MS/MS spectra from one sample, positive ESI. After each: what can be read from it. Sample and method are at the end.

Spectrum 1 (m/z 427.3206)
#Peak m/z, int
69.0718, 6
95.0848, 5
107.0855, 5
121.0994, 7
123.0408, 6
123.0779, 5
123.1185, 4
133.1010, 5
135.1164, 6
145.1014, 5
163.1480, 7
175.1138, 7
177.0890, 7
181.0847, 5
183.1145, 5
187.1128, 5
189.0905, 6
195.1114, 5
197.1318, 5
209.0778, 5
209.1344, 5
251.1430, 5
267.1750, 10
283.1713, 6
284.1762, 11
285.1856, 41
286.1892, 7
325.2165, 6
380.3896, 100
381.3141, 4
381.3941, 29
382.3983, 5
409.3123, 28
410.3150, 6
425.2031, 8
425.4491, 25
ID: Best ion formula, uncertain: C28H43O3+. Some main peaks are unassigned, so the spectrum may be mixed. RT = 358 s

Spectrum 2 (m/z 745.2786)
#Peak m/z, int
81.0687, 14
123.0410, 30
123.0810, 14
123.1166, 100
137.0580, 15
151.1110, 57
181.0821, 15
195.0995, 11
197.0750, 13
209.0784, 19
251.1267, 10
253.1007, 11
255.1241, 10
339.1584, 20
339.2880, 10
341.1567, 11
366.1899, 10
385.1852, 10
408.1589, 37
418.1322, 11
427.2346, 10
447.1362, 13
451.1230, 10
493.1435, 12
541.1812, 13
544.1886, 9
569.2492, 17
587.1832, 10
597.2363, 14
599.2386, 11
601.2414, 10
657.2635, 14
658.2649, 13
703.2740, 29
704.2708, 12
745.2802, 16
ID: By mass alone: 151.1110 C10H15O+, 123.1166 C9H15+. RT = 366 s

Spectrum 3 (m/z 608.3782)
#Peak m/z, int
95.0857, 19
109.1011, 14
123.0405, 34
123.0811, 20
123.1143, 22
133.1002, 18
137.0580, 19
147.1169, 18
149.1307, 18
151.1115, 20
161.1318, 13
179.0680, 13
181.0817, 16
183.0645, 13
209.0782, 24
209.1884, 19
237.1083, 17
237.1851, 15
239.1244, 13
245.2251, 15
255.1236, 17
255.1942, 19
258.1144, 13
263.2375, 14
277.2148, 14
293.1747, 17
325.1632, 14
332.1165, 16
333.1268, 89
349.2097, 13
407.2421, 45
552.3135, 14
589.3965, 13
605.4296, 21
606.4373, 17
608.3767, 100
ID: Precursor loses C4H8 to 552.3135. By mass alone: 161.1318 C12H17+, 151.1115 C10H15O+, 147.1169 C11H15+, 133.1002 C10H13+, 109.1011 C8H13+, 95.0857 C7H11+. RT = 371 s

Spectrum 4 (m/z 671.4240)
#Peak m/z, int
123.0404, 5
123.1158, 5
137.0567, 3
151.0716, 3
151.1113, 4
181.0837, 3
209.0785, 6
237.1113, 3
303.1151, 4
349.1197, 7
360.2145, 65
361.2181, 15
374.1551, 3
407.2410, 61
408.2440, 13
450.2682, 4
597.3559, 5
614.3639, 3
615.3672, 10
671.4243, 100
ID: By mass alone: 151.1113 C10H15O+, 123.1158 C9H15+. RT = 376 s

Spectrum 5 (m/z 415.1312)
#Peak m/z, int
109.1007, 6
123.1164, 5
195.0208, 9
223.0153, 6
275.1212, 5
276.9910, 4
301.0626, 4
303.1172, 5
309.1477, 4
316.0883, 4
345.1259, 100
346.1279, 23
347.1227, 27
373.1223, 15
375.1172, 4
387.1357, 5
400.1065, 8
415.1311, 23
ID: Best ion formula, uncertain: C23H24ClO5+. This scan alone may not settle the call. RT = 344 s

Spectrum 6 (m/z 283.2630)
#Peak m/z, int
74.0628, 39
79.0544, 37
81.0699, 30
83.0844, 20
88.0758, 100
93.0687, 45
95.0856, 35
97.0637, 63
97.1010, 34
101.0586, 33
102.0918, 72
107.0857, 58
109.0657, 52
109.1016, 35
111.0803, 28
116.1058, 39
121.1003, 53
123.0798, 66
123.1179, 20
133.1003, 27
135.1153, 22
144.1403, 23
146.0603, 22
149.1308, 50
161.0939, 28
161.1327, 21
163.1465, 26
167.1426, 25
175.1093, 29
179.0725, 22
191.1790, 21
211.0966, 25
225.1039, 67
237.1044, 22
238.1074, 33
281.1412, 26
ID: Best ion formula, uncertain: C18H35O2+. Some main peaks are unassigned, so the spectrum may be mixed. RT = 382 s

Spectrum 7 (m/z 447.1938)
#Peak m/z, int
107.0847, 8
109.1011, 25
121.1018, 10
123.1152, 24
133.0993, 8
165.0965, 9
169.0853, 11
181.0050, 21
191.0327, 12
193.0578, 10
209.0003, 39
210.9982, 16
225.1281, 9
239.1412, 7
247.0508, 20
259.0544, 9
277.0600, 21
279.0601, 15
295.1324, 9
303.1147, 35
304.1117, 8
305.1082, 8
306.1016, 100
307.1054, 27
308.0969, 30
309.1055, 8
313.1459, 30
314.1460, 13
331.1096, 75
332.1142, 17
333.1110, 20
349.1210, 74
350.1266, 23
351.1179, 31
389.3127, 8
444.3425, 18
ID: By mass alone: 109.1011 C8H13+, 107.0847 C8H11+. RT = 370 s

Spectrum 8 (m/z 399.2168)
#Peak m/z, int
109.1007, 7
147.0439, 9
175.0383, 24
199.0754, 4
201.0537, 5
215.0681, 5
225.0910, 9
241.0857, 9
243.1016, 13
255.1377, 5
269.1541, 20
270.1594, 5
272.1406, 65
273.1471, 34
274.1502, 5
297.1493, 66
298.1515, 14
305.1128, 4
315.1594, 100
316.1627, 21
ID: Best ion formula, uncertain: C24H31O5+. RT = 346 s

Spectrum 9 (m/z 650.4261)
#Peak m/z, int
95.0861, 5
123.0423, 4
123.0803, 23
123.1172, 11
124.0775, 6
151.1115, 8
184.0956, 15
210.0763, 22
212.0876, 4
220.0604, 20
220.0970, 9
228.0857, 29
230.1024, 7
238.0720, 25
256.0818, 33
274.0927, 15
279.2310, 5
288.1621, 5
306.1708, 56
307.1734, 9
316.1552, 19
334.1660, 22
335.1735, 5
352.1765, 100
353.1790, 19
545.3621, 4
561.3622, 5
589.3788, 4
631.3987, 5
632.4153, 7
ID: Best ion formula, uncertain: C36H60NO9+. Another ion of the same compound would help confirm this. RT = 370 s

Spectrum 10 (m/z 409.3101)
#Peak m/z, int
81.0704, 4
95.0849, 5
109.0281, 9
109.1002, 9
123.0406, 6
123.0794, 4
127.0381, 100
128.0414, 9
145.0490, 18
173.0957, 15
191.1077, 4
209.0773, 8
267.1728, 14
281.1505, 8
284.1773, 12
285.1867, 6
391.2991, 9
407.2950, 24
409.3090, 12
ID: Best ion formula, uncertain: C28H41O2+. This scan alone may not settle the call. Some main peaks are unassigned, so the spectrum may be mixed. RT = 376 s

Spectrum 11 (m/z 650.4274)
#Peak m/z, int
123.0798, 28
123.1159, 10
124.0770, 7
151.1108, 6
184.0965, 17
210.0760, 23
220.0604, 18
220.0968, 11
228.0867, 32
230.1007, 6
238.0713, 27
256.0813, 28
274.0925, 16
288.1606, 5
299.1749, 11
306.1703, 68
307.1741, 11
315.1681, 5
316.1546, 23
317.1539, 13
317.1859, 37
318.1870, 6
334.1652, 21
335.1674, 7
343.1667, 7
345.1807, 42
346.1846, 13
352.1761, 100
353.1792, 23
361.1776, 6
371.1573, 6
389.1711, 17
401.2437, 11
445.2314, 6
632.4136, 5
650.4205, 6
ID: By mass alone: 123.1159 C9H15+, 123.0798 C8H11O+. RT = 376 s

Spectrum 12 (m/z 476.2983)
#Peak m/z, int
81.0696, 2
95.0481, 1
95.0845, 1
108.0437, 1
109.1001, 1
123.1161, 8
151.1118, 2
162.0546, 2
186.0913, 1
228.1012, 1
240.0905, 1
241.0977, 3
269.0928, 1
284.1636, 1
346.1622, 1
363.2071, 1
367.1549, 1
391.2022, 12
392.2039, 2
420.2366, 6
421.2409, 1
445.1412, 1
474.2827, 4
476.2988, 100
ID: Best ion formula, uncertain: C25H43NNaO6+. This scan alone may not settle the call. RT = 352 s

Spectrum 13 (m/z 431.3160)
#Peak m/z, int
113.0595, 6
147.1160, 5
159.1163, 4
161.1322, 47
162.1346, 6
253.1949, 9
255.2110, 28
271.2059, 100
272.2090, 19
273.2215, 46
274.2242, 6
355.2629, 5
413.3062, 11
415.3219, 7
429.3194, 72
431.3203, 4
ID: Composition C27H43O4+; not identified further. This scan alone may not settle the call. RT = 332 s

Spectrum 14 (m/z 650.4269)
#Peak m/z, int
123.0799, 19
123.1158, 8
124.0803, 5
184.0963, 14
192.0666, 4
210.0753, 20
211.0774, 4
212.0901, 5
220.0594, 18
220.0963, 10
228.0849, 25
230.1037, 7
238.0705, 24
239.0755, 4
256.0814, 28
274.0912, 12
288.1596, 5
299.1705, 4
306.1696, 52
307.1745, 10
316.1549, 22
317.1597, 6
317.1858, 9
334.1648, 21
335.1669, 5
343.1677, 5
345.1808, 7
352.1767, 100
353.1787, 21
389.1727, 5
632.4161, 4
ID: By mass alone: 123.1158 C9H15+, 123.0799 C8H11O+. RT = 374 s

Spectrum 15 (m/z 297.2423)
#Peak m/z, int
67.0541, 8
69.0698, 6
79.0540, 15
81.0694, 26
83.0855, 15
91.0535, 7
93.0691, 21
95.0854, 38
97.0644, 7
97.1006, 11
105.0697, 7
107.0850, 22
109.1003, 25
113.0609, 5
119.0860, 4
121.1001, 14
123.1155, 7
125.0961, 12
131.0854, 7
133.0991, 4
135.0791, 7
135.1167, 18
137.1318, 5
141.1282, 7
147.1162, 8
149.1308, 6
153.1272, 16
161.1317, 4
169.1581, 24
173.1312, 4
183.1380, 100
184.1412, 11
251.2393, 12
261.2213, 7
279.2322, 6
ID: Composition C18H33O3+; not identified further. This scan alone may not settle the call. RT = 324 s.
Peaks: 261.2213 = C18H29O+ (loss of 2 H2O); 183.1380 = C11H19O2+; 169.1581 = C11H21O+; 161.1317 = C12H17+; 153.1272 = C10H17O+; 147.1162 = C11H15+; 137.1318 = C10H17+; 135.1167 = C10H15+; 135.0791 = C9H11O+; 131.0854 = C10H11+; 125.0961 = C8H13O+; 123.1155 = C9H15+; 121.1001 = C9H13+; 119.0860 = C9H11+; 109.1003 = C8H13+; 107.0850 = C8H11+; 105.0697 = C8H9+; 97.1006 = C7H13+; 97.0644 = C6H9O+; 95.0854 = C7H11+; 93.0691 = C7H9+; 91.0535 = C7H7+; 83.0855 = C6H11+; 81.0694 = C6H9+; 79.0540 = C6H7+; 69.0698 = C5H9+; 67.0541 = C5H7+

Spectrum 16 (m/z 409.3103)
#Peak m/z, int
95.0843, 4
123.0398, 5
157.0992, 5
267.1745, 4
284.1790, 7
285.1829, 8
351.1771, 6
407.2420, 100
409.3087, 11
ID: Best ion formula, uncertain: C28H41O2+. Some main peaks are unassigned, so the spectrum may be mixed. RT = 356 s

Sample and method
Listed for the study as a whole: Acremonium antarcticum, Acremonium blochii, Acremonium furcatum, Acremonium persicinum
Mass spectrometer: impact HD
Preparation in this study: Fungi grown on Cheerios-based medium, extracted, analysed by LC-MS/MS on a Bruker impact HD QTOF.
Method: LC-MS/MS, Bruker impact HD
Medium: Cheerios-based medium
Data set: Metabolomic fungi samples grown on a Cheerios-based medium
